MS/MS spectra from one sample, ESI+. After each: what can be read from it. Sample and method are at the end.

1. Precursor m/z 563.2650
{420.2302, 42}
{421.2378, 81}
{475.2134, 26}
{476.2145, 88}
{477.2661, 26}
{479.2443, 37} "C30H31N4O2+ (loss of C4H4O2)"
{488.2206, 46}
{489.2274, 39} "C31H29N4O2+ (loss of C3H6O2)"
{492.2124, 29}
{503.2437, 685} "C32H31N4O2+ (loss of C2H4O2)"
{504.2515, 222}
{535.2698, 769} "C33H35N4O3+ (loss of CO)"
{563.2648, 1000} "C34H35N4O4+ (precursor)"
Interpretation: Ion formula probably C34H35N4O4+. Observed at 12.0 min.
Candidates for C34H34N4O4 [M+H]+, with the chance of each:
  C=CC1=C(C)c2cc3[nH]c(cc4nc(cc5[nH]c(cc1n2)c(C)c5CCC(=O)O)C(CCOC=O)=C4C)c(C)c3C=C 20%
  other 80%

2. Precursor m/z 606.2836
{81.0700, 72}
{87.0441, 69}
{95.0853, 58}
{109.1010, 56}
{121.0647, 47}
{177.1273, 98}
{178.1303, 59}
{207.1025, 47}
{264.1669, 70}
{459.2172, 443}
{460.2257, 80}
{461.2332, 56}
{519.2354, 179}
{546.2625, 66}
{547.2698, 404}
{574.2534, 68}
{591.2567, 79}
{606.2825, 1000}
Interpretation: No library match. No formula scored well. Mass differences fit C2H4O2 to 546.2625, C6H10O4 to 460.2257. By mass alone: 121.0647 C8H9O+, 109.1010 C8H13+, 95.0853 C7H11+, 87.0441 C4H7O2+, 81.0700 C6H9+. Observed at 11.7 min.

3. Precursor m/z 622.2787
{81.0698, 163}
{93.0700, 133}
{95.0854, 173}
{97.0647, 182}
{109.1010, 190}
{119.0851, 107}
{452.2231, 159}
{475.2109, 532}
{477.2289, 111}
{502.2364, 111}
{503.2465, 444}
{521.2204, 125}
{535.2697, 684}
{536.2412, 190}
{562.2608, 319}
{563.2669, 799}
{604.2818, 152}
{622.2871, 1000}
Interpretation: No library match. No formula scored well. By mass alone: 119.0851 C9H11+, 109.1010 C8H13+, 97.0647 C6H9O+, 95.0854 C7H11+, 93.0700 C7H9+, 81.0698 C6H9+. Observed at 11.6 min.

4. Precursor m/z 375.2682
{81.0700, 162} "C6H9+"
{83.0856, 181} "C6H11+"
{85.1012, 66} "C6H13+"
{89.0598, 281}
{91.0542, 121} "C7H7+"
{95.0854, 63} "C7H11+"
{105.0698, 190} "C8H9+"
{109.1012, 91} "C8H13+"
{151.0965, 104}
{171.0805, 400} "C12H11O+"
{185.0960, 79} "C13H13O+"
{209.0959, 59} "C15H13O+"
{221.0961, 177} "C16H13O+"
{233.1898, 106} "C16H25O+"
{245.1322, 58} "C19H17+"
{263.1429, 278} "C19H19O+"
{283.2051, 80} "C20H27O+ (loss of C7H8)"
{375.2684, 1000} "C27H35O+ (precursor)"
Interpretation: Ion formula probably C27H35O+. A better scan would help confirm this. Observed at 11.9 min.

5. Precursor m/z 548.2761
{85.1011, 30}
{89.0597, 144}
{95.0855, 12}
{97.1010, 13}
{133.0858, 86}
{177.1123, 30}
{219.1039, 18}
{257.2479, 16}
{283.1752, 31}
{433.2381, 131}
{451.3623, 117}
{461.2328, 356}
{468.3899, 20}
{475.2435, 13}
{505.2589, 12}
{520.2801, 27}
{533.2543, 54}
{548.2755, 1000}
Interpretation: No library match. No formula scored well. By mass alone: 133.0858 C6H13O3+, 89.0597 C4H9O2+, 85.1011 C6H13+. Often a marker: 133.0858 (polyethylene glycol unit), 89.0597 (polyethylene glycol unit); isomers are possible. Observed at 12.2 min.

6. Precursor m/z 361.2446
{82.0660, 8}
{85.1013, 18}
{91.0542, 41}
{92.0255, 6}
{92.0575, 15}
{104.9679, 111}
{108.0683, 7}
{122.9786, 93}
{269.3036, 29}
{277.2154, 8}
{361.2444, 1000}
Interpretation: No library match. No formula scored well. By mass alone: 91.0542 C7H7+, 85.1013 C6H13+. Often a marker: 91.0542 (benzyl or tropylium); isomers are possible. Observed at 12.5 min.

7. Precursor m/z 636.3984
{81.0701, 39}
{83.0857, 47} "C6H11+"
{85.1012, 161} "C6H13+"
{87.0440, 52} "C4H7O2+"
{89.0597, 1000} "C4H9O2+"
{95.0854, 69} "C7H11+"
{97.1012, 62} "C7H13+"
{111.1168, 52} "C8H15+"
{117.0909, 83} "C6H13O2+"
{133.0858, 551} "C6H13O3+"
{177.1121, 237} "C8H17O4+"
{257.2480, 134} "C16H33O2+"
{283.1742, 55} "C12H27O7+"
{301.2737, 82} "C18H37O3+"
{371.2274, 78} "C16H35O9+"
{539.4150, 393} "C28H59O9+ (loss of H3NO3S)"
{556.4389, 182}
{563.2646, 47}
Interpretation: Likely CCCCCCCCCCCCOCCOCCOCCOCCOCCOCCOCCOCCOS(=O)(=O)O or a close isomer (C28H58O12S, [M+NH4]+). Likely class: Organic sulfuric acids and derivatives. Observed at 12.0 min.
Candidates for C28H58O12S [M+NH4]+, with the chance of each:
  CCCCCCCCCCCCOCCOCCOCCOCCOCCOCCOCCOCCOS(=O)(=O)O 71%
  other 29%

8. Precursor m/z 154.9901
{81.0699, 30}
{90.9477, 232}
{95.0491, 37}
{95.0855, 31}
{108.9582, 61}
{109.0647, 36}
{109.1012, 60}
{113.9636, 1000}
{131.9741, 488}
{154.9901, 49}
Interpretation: Probably not a sample metabolite as such: iron adduct ion, FeC4H7N2O+. Observed at 13.5 min.

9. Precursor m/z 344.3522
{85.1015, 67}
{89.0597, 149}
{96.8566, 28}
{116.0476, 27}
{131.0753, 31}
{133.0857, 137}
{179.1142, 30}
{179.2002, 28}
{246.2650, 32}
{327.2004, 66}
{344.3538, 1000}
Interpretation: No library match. No formula scored well. By mass alone: 133.0857 C6H13O3+, 89.0597 C4H9O2+, 85.1015 C6H13+. Often a marker: 133.0857 (polyethylene glycol unit), 89.0597 (polyethylene glycol unit); isomers are possible. Observed at 12.5 min.

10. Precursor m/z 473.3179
{81.0700, 277} "C6H9+"
{83.0856, 114} "C6H11+"
{93.0696, 196} "C7H9+"
{95.0492, 105}
{95.0854, 258} "C7H11+"
{97.0649, 100}
{107.0854, 191} "C8H11+"
{109.0645, 95}
{109.1012, 284} "C8H13+"
{119.0856, 112} "C9H11+"
{121.1011, 118} "C9H13+"
{133.1010, 121} "C10H13+"
{145.1009, 116} "C11H13+"
{147.1169, 168} "C11H15+"
{249.0681, 282} "C13H14O3P+"
{305.1294, 515} "C17H22O3P+"
{361.1927, 1000} "C21H30O3P+"
{417.2536, 377} "C25H38O3P+ (loss of C4H8)"
Interpretation: C29H46O3P+; most likely C29H45O3P as [M+H]+. No structure assigned. Likely class: Benzene and substituted derivatives. A better scan would help confirm this. Observed at 11.9 min.
Candidates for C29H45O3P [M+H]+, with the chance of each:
  CC(C)(C)c1ccc(OP(C)(=O)Oc2ccc(C(C)(C)C)cc2C(C)(C)C)c(C(C)(C)C)c1 22%
  bis(2,4-ditert-butylphenyl) methyl phosphite, COP(Oc1ccc(C(C)(C)C)cc1C(C)(C)C)Oc1ccc(C(C)(C)C)cc1C(C)(C)C 12%
  Cc1cc(C(C)(C)C)c(OP(O)Oc2ccc(C(C)(C)C)cc2C(C)(C)C)c(C(C)(C)C)c1 10%
  other 56%

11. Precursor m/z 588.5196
{81.0700, 363} "C6H9+"
{83.0857, 260} "C6H11+"
{95.0854, 395} "C7H11+"
{97.0645, 140} "C6H9O+"
{97.1011, 185} "C7H13+"
{107.0854, 172} "C8H11+"
{109.1014, 243} "C8H13+"
{121.1011, 188} "C9H13+"
{133.1009, 141} "C10H13+"
{135.1170, 148} "C10H15+"
{262.2531, 287} "C18H32N+"
{280.2631, 567} "C18H34NO+"
{298.2742, 637} "C18H36NO2+"
{316.2842, 1000} "C18H38NO3+"
{334.2947, 342} "C18H40NO4+"
{534.4877, 742} "C34H64NO3+ (loss of 3 H2O)"
{552.4961, 844}
{570.5096, 565} "C34H68NO5+ (loss of H2O)"
Interpretation: Ion formula probably C34H70NO6+. Observed at 11.9 min.

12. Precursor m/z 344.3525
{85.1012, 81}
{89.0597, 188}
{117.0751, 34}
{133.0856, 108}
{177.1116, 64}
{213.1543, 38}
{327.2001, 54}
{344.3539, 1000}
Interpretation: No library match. No formula scored well. By mass alone: 133.0856 C6H13O3+, 89.0597 C4H9O2+, 85.1012 C6H13+. Often a marker: 133.0856 (polyethylene glycol unit), 89.0597 (polyethylene glycol unit); isomers are possible. Observed at 13.0 min.

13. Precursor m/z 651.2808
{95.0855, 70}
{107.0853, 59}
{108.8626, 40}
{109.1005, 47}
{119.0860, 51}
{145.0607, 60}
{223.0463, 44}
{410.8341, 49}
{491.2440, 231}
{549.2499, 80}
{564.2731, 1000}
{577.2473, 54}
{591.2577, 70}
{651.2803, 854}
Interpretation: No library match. No formula scored well. By mass alone: 145.0607 C5H9N2O3+, 119.0860 C9H11+, 107.0853 C8H11+, 95.0855 C7H11+. Observed at 11.6 min.

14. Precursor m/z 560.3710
{81.0701, 246} "C6H9+"
{95.0855, 286} "C7H11+"
{107.0854, 296} "C8H11+"
{109.1011, 219} "C8H13+"
{119.0854, 194} "C9H11+"
{121.1012, 225} "C9H13+"
{127.1119, 167} "C8H15O+"
{135.1167, 168} "C10H15+"
{149.0961, 214} "C10H13O+"
{151.1117, 175} "C10H15O+"
{163.1112, 195} "C11H15O+"
{165.1276, 222} "C11H17O+"
{187.0877, 274}
{271.1466, 275}
{355.2042, 444} "C19H32O4P+"
{489.3107, 224}
{507.3221, 467} "C29H48O5P+ (loss of 2 H2O + NH3)"
{525.3318, 1000}
Interpretation: Ion formula probably C29H55NO7P+. Observed at 11.6 min.

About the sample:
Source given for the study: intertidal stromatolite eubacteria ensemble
MS platform: Q Exactive
Study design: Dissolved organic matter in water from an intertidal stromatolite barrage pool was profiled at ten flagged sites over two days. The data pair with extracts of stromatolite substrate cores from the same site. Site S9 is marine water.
Site: S9
Material: pool water (dissolved organic matter)
Method: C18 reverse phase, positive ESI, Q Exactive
Setting: marine water
Dataset: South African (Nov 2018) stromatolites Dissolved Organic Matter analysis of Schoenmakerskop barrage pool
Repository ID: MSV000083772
